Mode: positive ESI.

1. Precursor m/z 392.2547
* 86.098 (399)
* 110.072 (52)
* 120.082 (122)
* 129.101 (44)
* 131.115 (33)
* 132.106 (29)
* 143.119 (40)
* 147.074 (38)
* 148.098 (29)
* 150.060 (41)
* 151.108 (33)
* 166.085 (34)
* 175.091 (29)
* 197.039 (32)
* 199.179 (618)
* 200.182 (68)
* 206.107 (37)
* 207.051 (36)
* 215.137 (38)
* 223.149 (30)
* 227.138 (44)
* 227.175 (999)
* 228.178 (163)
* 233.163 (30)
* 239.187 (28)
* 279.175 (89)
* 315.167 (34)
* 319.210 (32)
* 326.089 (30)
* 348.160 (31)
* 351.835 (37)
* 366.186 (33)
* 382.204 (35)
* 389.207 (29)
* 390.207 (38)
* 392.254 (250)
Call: Ion formula C21H34N3O4+; adduct and structure open. This scan alone may not settle the call. Eluted at 3.7 min.

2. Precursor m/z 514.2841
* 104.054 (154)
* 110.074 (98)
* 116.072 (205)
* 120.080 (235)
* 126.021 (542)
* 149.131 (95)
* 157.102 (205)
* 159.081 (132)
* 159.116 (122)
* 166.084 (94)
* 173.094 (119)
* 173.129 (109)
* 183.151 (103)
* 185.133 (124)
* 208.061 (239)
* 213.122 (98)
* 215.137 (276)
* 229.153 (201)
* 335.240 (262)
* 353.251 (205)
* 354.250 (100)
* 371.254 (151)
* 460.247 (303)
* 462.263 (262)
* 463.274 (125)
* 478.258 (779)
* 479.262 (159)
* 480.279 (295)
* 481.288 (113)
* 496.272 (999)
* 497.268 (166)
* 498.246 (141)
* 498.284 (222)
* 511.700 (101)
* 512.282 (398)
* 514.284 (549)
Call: Fragment formulas: 496.272 C26H42NO6S+, 335.240 C21H35OS+, 208.061 C10H10NO4+, 126.021 C2H8NO3S+. Ion formula C26H44NO7S+; adduct and structure open. Eluted at 3.7 min.

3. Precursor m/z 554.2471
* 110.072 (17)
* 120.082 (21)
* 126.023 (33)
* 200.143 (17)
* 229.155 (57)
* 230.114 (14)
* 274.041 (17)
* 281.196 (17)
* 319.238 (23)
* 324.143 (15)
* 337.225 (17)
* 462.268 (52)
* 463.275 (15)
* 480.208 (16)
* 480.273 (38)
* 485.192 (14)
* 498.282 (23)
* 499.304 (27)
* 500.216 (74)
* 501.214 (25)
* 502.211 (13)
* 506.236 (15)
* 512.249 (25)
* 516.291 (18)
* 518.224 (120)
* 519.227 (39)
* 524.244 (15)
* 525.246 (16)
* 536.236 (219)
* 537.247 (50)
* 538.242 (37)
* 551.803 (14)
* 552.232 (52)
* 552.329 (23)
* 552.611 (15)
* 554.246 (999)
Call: Precursor loses H2O to 536.236, 3 H2O to 500.216. Eluted at 3.9 min.

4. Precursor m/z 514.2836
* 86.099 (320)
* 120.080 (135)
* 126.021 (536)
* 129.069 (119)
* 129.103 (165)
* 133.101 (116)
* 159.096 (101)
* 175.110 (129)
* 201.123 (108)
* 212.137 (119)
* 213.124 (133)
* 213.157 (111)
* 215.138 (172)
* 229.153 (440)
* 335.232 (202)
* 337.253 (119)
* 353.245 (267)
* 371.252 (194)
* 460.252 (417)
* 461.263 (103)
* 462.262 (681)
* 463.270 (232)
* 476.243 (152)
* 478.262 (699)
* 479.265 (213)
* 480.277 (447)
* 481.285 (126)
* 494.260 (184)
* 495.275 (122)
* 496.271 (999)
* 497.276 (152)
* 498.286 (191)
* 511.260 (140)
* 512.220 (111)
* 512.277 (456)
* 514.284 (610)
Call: Precursor loses 2 H2O to 478.262, 3 H2O to 460.252. Peaks explained: 496.271 C26H42NO6S+, 478.262 C26H40NO5S+, 463.270 C26H39O7+, 460.252 C26H38NO4S+. Likely formula C26H43NO7S ([M+H]+, ion C26H44NO7S+). Eluted at 3.8 min.

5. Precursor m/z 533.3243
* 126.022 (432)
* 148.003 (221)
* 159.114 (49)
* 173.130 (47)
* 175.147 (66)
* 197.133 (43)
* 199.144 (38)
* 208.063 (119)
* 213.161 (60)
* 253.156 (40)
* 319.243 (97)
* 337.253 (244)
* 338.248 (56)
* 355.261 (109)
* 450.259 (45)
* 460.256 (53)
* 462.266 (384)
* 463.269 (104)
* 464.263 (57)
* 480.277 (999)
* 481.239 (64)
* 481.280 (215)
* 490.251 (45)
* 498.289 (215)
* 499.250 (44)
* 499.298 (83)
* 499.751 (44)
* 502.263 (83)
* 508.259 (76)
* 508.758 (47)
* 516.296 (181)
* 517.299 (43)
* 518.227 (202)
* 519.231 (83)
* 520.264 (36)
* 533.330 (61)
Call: Precursor loses H2O + NH3 to 498.289. Likely formula C26H45NO7S ([M+NH4]+, ion C26H49N2O7S+). Likely class: Steroids and steroid derivatives. Confidence 0.79. Eluted at 3.9 min.
Chance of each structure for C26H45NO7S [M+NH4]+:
  CC(CCC(=O)NCCS(=O)(=O)O)C1CCC2C3(O)CCC4CC(O)CCC4(C)C3CC(O)C12C 7%
  taurohyocholic acid, CC(CCC(=O)NCCS(=O)(=O)O)C1CCC2C3C(O)C(O)C4CC(O)CCC4(C)C3CCC12C 4%
  none of these 89%

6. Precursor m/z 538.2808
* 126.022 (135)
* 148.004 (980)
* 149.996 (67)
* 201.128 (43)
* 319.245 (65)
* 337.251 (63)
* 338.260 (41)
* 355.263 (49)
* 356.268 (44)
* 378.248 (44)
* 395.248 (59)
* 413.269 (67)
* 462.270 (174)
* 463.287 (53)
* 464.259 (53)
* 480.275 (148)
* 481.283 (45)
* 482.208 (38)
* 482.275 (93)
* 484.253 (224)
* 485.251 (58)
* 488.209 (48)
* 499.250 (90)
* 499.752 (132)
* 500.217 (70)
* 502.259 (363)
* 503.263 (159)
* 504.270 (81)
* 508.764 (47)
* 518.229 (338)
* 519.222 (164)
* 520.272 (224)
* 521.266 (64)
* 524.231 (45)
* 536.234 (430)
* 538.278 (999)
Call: Precursor loses H2O to 520.272. Ion formula C26H45NNaO7S+; adduct and structure open. Likely class: Steroids and steroid derivatives. This scan alone may not settle the call. Confidence 0.97. Eluted at 3.9 min.

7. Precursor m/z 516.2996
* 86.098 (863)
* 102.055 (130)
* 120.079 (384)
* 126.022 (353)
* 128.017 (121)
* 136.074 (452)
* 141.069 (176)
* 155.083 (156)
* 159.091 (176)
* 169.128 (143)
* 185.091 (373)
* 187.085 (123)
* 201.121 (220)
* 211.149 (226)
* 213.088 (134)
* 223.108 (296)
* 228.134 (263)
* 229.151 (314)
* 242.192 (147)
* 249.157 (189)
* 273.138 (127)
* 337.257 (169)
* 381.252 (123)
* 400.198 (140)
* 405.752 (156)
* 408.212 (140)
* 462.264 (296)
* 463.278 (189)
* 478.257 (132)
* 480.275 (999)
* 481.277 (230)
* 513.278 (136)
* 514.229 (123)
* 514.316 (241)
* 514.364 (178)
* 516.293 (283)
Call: Ion formula C26H46NO7S+; adduct and structure open. This scan alone may not settle the call. Eluted at 3.7 min.

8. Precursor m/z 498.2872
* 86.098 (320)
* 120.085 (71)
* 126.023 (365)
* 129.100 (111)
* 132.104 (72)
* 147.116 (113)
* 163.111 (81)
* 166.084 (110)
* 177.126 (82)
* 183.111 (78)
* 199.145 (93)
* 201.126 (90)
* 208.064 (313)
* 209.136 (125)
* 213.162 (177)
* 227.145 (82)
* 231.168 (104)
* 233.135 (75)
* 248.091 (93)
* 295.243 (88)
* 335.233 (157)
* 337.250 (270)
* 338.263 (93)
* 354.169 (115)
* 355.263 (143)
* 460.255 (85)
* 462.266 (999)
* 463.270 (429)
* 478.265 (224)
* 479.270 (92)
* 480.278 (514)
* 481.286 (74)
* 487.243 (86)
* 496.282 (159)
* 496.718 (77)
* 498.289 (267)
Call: Precursor loses H2O to 480.278, 2 H2O to 462.266. Peaks explained: 480.278 C26H42NO5S+, 462.266 C26H40NO4S+. Ion formula C26H44NO6S+; adduct and structure open. May be an in-source fragment. Eluted at 3.8 min.

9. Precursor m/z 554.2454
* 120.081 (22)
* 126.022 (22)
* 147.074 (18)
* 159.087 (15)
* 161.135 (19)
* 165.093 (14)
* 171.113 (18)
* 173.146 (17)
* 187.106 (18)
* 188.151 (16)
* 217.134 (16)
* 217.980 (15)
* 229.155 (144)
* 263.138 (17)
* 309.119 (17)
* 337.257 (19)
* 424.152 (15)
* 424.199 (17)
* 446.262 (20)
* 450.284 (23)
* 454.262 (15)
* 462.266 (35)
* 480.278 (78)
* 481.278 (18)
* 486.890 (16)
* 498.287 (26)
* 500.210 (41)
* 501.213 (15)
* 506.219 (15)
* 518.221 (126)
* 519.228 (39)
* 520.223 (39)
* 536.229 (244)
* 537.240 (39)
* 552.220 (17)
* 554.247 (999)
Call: Fragments with one fitting formula: 171.113 C8H15N2O2+, 120.081 C8H10N+. Eluted at 3.9 min.

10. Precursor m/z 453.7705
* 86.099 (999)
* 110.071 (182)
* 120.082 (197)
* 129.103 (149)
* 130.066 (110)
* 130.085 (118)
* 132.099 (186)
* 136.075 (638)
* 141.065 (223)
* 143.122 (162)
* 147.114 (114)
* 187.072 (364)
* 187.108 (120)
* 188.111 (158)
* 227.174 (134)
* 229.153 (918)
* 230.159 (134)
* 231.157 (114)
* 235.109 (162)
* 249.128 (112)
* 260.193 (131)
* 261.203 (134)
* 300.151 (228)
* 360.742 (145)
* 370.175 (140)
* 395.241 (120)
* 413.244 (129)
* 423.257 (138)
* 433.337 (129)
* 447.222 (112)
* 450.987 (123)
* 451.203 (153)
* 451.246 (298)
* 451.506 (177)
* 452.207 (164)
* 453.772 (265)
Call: Fragments with one fitting formula: 129.103 C6H13N2O+, 110.071 C5H8N3+. Eluted at 3.7 min.

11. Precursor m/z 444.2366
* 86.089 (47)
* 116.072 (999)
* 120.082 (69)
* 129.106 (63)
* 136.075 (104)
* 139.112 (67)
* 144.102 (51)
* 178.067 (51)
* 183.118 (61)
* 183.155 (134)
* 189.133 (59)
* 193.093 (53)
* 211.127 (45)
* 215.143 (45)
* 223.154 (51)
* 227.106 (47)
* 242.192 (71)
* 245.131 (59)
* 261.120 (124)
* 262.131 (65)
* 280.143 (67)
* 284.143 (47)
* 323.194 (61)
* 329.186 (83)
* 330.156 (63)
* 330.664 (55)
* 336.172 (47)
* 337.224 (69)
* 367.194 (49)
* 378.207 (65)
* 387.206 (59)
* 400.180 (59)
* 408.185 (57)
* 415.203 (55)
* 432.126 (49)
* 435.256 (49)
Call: Tentative composition C25H34NO6+. Eluted at 4.1 min.

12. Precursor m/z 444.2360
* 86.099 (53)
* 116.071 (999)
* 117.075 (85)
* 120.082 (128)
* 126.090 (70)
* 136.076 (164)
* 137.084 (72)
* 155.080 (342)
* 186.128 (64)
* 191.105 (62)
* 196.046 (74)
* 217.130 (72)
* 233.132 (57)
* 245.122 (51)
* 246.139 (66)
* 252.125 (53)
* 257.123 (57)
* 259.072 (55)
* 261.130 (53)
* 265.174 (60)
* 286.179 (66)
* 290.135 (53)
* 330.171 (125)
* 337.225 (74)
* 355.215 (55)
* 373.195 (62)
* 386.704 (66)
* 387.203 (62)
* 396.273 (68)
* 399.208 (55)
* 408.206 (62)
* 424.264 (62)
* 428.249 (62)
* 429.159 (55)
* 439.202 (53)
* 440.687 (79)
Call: Fragments with one fitting formula: 136.076 C8H10NO+, 116.071 C5H10NO2+. Eluted at 4.0 min.

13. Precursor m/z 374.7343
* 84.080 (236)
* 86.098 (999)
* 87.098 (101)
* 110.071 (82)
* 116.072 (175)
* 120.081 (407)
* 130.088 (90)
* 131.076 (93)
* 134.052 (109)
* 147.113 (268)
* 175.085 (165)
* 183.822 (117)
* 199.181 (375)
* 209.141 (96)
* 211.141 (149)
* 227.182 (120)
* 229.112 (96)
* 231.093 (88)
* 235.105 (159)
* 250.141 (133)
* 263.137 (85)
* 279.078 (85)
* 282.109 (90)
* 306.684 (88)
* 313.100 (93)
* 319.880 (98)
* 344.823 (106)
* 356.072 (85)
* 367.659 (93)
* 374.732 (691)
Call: Fragments with one fitting formula: 147.113 C6H15N2O2+, 120.081 C8H10N+, 110.071 C5H8N3+, 84.080 C5H10N+. Eluted at 3.7 min.

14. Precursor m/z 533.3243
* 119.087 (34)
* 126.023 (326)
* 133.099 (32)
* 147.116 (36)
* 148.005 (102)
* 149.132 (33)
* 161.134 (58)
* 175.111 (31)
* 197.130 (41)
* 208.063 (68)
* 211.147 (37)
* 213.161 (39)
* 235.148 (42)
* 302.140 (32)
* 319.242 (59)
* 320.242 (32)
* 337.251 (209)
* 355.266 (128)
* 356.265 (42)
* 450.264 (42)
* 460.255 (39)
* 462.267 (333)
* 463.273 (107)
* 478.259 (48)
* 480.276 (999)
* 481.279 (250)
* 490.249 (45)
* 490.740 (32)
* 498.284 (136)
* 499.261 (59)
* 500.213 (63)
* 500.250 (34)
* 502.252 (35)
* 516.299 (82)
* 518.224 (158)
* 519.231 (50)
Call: Main product ions: 480.276 C26H42NO5S+, 462.267 C26H40NO4S+, 337.251 C16H37N2O3S+, 126.023 C2H8NO3S+. [M+NH4]+ of C26H45NO7S; a weak lead is taurohyocholic acid, CC(CCC(=O)NCCS(=O)(=O)O)C1CCC2C3C(O)C(O)C4CC(O)CCC4(C)C3CCC12C or something close to it. Likely class: Steroids and steroid derivatives. Confidence 0.56. Eluted at 3.9 min.
Chance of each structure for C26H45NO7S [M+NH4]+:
  taurohyocholic acid, CC(CCC(=O)NCCS(=O)(=O)O)C1CCC2C3C(O)C(O)C4CC(O)CCC4(C)C3CCC12C 14%
  none of these 86%

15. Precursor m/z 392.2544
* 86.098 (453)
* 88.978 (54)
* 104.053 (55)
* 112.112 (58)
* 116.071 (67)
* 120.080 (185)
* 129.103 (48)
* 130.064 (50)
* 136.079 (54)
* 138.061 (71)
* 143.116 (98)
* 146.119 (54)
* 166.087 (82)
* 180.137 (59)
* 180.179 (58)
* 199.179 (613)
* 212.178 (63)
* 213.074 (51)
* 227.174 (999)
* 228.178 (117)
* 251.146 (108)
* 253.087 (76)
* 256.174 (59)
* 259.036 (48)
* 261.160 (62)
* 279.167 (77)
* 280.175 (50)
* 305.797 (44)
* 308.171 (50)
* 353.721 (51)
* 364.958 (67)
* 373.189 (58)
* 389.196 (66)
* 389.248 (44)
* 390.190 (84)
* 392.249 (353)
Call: Peaks explained: 166.087 C9H12NO2+, 120.080 C8H10N+, 116.071 C5H10NO2+. Tentative composition C21H34N3O4+. Eluted at 3.7 min.

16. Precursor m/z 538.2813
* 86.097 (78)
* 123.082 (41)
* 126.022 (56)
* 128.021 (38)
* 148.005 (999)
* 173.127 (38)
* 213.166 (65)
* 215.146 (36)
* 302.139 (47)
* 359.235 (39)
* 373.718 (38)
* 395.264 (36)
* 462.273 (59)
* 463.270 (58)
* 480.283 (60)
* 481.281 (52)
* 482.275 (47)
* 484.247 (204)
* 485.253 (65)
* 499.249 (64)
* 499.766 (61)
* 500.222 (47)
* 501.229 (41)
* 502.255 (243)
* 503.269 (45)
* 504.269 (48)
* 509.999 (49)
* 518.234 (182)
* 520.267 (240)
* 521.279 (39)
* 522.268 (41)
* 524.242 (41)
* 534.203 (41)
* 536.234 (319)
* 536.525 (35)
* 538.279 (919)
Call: Ion formula C26H45NNaO7S+; adduct and structure open. Likely class: Steroids and steroid derivatives. This scan alone may not settle the call. Confidence 0.97. Eluted at 3.9 min.

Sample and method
Species: Mus musculus
MS platform: maXis
Preparation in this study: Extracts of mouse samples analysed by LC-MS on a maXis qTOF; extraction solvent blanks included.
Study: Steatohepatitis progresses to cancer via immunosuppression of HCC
